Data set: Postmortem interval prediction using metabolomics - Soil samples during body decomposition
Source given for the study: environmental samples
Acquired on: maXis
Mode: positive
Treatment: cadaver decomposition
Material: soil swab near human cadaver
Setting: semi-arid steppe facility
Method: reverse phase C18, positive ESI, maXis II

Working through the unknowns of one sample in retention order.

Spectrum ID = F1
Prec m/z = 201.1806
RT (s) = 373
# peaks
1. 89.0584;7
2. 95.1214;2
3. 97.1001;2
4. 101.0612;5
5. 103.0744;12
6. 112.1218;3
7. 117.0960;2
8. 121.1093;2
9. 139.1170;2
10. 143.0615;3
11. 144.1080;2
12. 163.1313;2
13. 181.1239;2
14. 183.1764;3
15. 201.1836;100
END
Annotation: No formula scored well. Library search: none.

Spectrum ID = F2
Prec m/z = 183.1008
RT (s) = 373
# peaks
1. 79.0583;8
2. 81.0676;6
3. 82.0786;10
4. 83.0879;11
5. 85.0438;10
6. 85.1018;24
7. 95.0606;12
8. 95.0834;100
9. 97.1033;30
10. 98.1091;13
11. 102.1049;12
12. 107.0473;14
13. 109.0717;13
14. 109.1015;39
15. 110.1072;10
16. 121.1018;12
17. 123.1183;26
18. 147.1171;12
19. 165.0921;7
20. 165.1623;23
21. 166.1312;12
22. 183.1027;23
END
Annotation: Best ion formula, uncertain: C10H15O3+.

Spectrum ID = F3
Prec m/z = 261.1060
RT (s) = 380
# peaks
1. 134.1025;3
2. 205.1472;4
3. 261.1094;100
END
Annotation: The ion is C13H18NaO4+. This ion alone may not settle the call.

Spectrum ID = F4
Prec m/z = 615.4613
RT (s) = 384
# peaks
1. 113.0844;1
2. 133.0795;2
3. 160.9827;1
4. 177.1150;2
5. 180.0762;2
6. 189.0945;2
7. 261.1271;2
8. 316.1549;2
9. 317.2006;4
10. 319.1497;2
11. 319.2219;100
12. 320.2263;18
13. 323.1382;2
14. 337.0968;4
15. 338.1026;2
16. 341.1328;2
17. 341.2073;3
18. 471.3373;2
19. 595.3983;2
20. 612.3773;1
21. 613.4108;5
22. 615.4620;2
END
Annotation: Best ion formula, uncertain: C36H64NaO6+. Confidence 0.86.
Annotated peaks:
- 319.2219: C18H32NaO3+
- 615.4620: C36H64NaO6+ precursor

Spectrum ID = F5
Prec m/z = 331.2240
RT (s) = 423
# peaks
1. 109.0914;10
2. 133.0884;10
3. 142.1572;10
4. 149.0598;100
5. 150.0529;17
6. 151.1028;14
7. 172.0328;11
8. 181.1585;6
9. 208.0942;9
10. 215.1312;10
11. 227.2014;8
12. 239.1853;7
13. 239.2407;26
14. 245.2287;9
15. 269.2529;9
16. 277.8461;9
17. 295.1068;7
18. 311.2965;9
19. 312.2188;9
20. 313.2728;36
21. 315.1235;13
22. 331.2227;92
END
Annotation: Best ion formula, uncertain: C19H32NaO3+. This ion alone may not settle the call.

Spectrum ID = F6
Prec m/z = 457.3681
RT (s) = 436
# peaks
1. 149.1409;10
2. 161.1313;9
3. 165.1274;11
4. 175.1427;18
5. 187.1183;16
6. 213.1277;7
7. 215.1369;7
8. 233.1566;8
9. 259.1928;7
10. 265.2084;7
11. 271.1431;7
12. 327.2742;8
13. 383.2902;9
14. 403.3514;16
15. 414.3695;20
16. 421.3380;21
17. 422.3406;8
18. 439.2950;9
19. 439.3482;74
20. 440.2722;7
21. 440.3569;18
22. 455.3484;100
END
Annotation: Best ion formula, uncertain: C30H49O3+.

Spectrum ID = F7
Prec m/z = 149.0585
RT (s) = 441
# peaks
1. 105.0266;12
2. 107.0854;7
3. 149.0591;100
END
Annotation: Best ion formula, uncertain: C9H9O2+. May be an in-source fragment.

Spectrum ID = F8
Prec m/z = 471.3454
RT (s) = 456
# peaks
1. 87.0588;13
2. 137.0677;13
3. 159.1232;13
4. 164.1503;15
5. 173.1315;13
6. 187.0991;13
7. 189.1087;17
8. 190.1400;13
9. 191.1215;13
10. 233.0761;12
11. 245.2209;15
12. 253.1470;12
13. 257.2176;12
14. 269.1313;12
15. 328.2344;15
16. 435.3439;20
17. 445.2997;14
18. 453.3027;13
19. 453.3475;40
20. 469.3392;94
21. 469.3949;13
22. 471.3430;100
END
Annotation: Best ion formula, uncertain: C30H47O4+. A better scan would help confirm this. Much of the strong signal is not assigned to this ion.

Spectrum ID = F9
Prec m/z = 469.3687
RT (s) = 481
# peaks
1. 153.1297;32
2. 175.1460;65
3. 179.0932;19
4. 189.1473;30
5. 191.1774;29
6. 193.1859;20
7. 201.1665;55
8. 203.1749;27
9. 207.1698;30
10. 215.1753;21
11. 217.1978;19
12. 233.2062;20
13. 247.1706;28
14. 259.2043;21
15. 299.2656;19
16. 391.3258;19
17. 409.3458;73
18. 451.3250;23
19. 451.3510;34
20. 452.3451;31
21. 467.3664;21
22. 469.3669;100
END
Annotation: Best ion formula, uncertain: C31H49O3+. A better scan would help confirm this. Much of the strong signal is not assigned to this ion.

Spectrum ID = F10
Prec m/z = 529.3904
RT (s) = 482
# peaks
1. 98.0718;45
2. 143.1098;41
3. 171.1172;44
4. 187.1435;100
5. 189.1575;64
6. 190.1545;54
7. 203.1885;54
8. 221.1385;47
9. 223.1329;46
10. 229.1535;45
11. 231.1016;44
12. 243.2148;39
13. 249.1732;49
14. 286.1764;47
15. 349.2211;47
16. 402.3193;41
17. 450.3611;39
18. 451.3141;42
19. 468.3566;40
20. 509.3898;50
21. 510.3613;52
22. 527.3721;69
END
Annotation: Best ion formula, uncertain: C33H53O5+. This ion alone may not settle the call. Much of the strong signal is not assigned to this ion.

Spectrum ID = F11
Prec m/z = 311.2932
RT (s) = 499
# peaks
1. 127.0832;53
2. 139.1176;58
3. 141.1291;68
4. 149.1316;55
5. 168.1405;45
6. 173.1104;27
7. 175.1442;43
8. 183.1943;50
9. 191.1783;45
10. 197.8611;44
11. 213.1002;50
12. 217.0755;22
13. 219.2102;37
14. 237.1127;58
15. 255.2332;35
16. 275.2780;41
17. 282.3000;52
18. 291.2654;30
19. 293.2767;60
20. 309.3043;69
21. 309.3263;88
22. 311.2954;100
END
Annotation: Best ion formula, uncertain: C20H39O2+. A better scan would help confirm this. Much of the strong signal is not assigned to this ion.

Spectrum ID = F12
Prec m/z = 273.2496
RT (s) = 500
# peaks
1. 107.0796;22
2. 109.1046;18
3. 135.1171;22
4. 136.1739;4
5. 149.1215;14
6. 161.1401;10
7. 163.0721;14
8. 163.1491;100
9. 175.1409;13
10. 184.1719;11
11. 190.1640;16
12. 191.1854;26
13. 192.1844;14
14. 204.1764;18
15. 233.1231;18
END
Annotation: Small ions: 107.0796 C3H11N2O2+. No formula scored well. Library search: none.

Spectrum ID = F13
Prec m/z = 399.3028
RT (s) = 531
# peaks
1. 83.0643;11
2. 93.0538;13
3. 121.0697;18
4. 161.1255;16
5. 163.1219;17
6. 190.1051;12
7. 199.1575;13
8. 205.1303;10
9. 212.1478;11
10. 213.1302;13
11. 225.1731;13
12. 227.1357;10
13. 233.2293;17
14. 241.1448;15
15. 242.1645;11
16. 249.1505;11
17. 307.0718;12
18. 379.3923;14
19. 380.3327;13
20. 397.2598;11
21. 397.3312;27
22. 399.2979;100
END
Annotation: Best ion formula, uncertain: C28H40Na+. This ion alone may not settle the call. Much of the strong signal is not assigned to this ion.

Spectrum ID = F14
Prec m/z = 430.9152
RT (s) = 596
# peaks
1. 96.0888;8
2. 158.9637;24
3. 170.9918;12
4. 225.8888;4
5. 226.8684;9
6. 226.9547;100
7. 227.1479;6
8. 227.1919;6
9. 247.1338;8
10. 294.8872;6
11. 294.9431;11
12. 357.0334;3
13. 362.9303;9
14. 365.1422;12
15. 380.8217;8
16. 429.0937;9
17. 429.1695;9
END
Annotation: Likely inorganic or metal-containing ion. A better scan would help confirm this. Confidence 0.51.
